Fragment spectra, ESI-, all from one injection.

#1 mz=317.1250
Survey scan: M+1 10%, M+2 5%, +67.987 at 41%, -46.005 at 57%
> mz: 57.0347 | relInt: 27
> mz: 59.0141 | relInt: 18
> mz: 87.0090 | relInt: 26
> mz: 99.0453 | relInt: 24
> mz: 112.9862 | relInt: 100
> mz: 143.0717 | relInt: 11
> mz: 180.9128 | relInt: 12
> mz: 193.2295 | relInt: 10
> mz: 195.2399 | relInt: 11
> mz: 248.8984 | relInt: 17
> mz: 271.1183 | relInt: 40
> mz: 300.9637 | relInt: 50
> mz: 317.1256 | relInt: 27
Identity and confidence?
Ion formula C14H21O8-; adduct and structure open. Another ion of the same compound would help confirm this. Retention time: 14.2 min. CE 28.

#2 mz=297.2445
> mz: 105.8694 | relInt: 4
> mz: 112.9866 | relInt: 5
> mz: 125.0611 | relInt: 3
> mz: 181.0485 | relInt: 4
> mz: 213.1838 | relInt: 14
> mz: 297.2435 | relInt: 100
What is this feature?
Best ion formula, uncertain: C18H33O3-. The spectrum may be mixed. Retention time: 14.2 min. CE 28.

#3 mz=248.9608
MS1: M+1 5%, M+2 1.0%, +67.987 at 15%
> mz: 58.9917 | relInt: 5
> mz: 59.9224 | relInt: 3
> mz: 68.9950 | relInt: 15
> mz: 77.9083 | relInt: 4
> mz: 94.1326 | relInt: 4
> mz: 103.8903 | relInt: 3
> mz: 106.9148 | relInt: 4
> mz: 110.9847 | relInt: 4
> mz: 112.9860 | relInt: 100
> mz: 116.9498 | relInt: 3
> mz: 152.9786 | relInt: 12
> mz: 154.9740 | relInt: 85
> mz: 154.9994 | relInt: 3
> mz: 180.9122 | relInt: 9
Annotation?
Likely inorganic or metal-containing ion. Estimated probability 0.80. Retention time: 14.2 min. CE 28.

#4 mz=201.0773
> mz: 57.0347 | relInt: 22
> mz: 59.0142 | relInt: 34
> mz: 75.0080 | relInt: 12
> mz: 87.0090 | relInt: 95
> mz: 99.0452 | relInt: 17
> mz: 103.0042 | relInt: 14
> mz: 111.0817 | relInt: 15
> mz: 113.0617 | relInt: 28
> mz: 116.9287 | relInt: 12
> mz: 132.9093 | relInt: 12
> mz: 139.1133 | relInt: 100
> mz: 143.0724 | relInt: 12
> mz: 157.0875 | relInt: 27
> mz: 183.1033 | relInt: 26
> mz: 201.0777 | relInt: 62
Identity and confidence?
Best ion formula, uncertain: C9H13O5-. This scan alone may not settle the call. Estimated probability 0.83. The spectrum may be mixed. Retention time: 14.2 min. CE 28.
Peaks:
  201.0777 = C9H13O5- precursor
  157.0875 = C8H13O3- loss of CO2
  143.0724 = C7H11O3- loss of C2H2O2
  113.0617 = C6H9O2- loss of C3H4O3
  111.0817 = C7H11O- loss of C2H2O4
  103.0042 = C3H3O4- loss of C6H10O
  99.0452 = C5H7O2- loss of C4H6O3
  87.0090 = C3H3O3- loss of C6H10O2
  75.0080 = C2H3O3- loss of C7H10O2
  59.0142 = C2H3O2- loss of C7H10O3
  57.0347 = C3H5O- loss of C6H8O4

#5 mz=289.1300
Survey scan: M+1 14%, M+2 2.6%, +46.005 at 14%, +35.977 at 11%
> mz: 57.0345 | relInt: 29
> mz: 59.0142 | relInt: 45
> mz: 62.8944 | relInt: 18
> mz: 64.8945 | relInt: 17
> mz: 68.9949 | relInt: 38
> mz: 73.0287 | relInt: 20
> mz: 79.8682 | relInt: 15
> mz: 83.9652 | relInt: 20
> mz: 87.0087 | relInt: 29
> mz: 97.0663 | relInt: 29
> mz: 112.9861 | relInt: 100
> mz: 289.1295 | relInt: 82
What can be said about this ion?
Best ion formula, uncertain: C13H21O7-. This scan alone may not settle the call. Retention time: 14.3 min. CE 28.

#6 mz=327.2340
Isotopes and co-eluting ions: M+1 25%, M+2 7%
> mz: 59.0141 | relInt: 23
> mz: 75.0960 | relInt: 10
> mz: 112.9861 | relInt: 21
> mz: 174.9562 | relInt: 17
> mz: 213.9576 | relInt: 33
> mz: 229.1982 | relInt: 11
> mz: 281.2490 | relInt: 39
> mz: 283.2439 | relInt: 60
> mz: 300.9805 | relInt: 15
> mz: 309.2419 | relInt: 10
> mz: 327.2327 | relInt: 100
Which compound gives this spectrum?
A weak lead: FA 22:6, C22H32O2, [M-H]-. Retention time: 14.3 min. CE 28.

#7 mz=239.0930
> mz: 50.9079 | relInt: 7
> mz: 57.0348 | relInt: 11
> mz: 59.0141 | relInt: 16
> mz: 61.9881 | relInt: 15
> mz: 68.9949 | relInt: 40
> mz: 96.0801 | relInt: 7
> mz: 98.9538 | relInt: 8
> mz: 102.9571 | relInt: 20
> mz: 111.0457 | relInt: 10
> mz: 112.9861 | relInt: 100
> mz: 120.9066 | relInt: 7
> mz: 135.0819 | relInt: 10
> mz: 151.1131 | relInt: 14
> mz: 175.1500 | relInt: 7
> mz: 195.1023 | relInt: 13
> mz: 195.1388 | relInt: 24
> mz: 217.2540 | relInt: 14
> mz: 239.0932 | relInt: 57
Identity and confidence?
Ion formula C12H15O5-; adduct and structure open. Another ion of the same compound would help confirm this. Some main peaks are unassigned, so the spectrum may be mixed. The spectrum may be mixed. Retention time: 14.3 min. CE 28.

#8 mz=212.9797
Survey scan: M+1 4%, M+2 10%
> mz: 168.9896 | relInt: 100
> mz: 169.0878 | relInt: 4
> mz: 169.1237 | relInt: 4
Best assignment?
[M-H]- of C4HF7O2; best candidate, uncertain: PFBA, O=C(O)C(F)(F)C(F)(F)C(F)(F)F. Class: Alkyl halides. Estimated probability 0.58. Retention time: 14.3 min. CE 28.
Structure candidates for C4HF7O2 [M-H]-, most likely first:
  PFBA, O=C(O)C(F)(F)C(F)(F)C(F)(F)F 0.58
  none of these 0.42
Peaks:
  168.9896 = C3F7- loss of CO2

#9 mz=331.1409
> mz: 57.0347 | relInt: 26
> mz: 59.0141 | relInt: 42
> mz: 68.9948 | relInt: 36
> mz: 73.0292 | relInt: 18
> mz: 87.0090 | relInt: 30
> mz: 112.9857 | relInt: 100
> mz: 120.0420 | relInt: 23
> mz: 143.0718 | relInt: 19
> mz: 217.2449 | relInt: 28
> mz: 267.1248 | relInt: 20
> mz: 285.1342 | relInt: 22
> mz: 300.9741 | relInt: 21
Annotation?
Best ion formula, uncertain: C15H23O8-. Another ion of the same compound would help confirm this. Estimated probability 0.56. The spectrum may be mixed. Retention time: 14.3 min. CE 28.
Peaks:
  285.1342 = C14H21O6- loss of CH2O2
  267.1248 = C14H19O5- loss of CH2O2 + H2O
  143.0718 = C7H11O3- loss of C8H12O5
  87.0090 = C3H3O3-
  73.0292 = C3H5O2-
  59.0141 = C2H3O2-
  57.0347 = C3H5O-

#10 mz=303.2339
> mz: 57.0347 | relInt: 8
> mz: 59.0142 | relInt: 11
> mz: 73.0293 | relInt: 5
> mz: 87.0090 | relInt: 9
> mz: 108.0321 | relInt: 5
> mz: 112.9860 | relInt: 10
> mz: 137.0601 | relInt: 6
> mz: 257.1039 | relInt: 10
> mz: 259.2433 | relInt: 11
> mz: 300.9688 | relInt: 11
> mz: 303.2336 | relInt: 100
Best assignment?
Best ion formula, uncertain: C20H31O2-. This scan alone may not settle the call. The spectrum may be mixed. Retention time: 14.3 min. CE 28.

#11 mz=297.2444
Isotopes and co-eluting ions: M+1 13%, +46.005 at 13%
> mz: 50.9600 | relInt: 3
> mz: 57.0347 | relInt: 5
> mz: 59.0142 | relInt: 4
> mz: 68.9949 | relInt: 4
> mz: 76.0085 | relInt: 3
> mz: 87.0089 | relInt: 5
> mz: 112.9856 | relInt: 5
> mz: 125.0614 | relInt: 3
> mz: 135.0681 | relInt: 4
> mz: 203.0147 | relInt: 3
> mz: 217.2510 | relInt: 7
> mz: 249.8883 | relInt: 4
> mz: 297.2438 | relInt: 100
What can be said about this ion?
Best ion formula, uncertain: C18H33O3-. Retention time: 14.4 min. CE 28.

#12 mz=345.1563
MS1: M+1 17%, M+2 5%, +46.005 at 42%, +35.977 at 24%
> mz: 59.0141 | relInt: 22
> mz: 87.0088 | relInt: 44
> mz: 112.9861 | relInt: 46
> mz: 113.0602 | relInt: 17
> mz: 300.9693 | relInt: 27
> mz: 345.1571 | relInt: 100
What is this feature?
Best ion formula, uncertain: C16H25O8-. This scan alone may not settle the call. Estimated probability 0.87. Retention time: 14.4 min. CE 28.
Peaks:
  345.1571 = C16H25O8- precursor
  113.0602 = C6H9O2-
  87.0088 = C3H3O3-
  59.0141 = C2H3O2-

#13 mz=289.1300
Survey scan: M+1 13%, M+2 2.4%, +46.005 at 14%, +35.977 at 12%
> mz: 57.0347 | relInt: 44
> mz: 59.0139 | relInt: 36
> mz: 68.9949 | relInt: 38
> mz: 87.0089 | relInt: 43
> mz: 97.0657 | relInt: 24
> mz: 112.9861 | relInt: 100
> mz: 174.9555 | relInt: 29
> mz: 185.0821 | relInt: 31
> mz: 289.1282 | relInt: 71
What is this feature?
Best ion formula, uncertain: C13H21O7-. This scan alone may not settle the call. Estimated probability 0.71. Retention time: 14.4 min. CE 28.
Peaks:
  289.1282 = C13H21O7- precursor
  185.0821 = C9H13O4- loss of C4H8O3
  97.0657 = C6H9O- loss of C7H12O6
  87.0089 = C3H3O3-
  59.0139 = C2H3O2-
  57.0347 = C3H5O-

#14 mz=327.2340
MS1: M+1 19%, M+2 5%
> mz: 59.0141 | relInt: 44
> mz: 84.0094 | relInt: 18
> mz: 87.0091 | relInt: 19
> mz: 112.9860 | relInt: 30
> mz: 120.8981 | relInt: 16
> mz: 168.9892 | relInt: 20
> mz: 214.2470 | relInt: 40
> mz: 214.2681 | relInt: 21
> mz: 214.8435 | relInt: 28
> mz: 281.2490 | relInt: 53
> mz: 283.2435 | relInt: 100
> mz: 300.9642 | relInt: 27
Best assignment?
Neutral losses: CO2 to 283.2435. Fragments with one fitting formula: 87.0091 C3H3O3-, 84.0094 C3H2NO2-, 59.0141 C2H3O2-. No confident formula. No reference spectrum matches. Retention time: 14.4 min. CE 28.

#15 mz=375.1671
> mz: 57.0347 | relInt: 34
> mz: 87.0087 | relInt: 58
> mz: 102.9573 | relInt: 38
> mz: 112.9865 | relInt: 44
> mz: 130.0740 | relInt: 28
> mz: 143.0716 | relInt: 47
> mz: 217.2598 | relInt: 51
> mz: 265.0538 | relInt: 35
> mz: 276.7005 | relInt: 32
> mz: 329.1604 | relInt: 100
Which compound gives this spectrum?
Best ion formula, uncertain: C17H27O9-. Estimated probability 0.68. The spectrum may be mixed. Retention time: 14.4 min. CE 28.
Peaks:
  329.1604 = C16H25O7- loss of CH2O2
  143.0716 = C7H11O3-
  87.0087 = C3H3O3-
  57.0347 = C3H5O-

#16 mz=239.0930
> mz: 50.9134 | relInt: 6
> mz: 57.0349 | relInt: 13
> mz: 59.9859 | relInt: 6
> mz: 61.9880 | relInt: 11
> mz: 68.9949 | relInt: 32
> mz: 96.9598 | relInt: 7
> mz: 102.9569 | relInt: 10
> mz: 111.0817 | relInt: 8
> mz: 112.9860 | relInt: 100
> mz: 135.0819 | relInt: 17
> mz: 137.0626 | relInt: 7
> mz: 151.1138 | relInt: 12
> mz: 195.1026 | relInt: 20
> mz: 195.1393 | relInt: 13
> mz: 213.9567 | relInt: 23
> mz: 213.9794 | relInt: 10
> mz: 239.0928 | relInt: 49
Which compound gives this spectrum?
Ion formula C12H15O5-; adduct and structure open. Another ion of the same compound would help confirm this. Some main peaks are unassigned, so the spectrum may be mixed. The spectrum may be mixed. Retention time: 14.4 min. CE 28.

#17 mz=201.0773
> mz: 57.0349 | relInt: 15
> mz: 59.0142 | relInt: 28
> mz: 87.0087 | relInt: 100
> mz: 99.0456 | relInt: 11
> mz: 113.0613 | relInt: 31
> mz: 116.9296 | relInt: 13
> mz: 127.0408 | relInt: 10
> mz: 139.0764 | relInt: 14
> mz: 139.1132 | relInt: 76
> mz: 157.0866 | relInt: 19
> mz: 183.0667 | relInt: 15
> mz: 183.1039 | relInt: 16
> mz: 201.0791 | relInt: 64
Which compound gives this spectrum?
Best ion formula, uncertain: C9H13O5-. This scan alone may not settle the call. Estimated probability 0.83. The spectrum may be mixed. Retention time: 14.4 min. CE 28.
Peaks:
  201.0791 = C9H13O5- precursor
  183.0667 = C9H11O4- loss of H2O
  157.0866 = C8H13O3- loss of CO2
  139.0764 = C8H11O2- loss of CH2O3
  127.0408 = C6H7O3- loss of C3H6O2
  113.0613 = C6H9O2- loss of C3H4O3
  99.0456 = C5H7O2- loss of C4H6O3
  87.0087 = C3H3O3- loss of C6H10O2
  59.0142 = C2H3O2- loss of C7H10O3
  57.0349 = C3H5O- loss of C6H8O4

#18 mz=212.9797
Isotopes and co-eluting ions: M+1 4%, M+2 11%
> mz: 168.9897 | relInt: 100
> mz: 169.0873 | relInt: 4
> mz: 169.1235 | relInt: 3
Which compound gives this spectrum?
[M-H]- of C4HF7O2; best candidate, uncertain: PFBA, O=C(O)C(F)(F)C(F)(F)C(F)(F)F. Estimated probability 0.58. Retention time: 14.4 min. CE 28.
Structure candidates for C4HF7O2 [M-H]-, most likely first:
  PFBA, O=C(O)C(F)(F)C(F)(F)C(F)(F)F 0.58
  none of these 0.42
Peaks:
  168.9897 = C3F7- loss of CO2

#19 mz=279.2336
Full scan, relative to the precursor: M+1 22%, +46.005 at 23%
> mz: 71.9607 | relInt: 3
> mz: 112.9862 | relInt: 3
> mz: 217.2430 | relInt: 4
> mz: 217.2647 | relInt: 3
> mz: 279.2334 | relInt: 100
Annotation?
Best ion formula, uncertain: C18H31O2-. Retention time: 14.4 min. CE 28.

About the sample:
Organism: Mus musculus
Instrument: Thermo Q Exactive HF hybrid Orbitrap
Material: liver
Medium: standard chow diet
Dataset: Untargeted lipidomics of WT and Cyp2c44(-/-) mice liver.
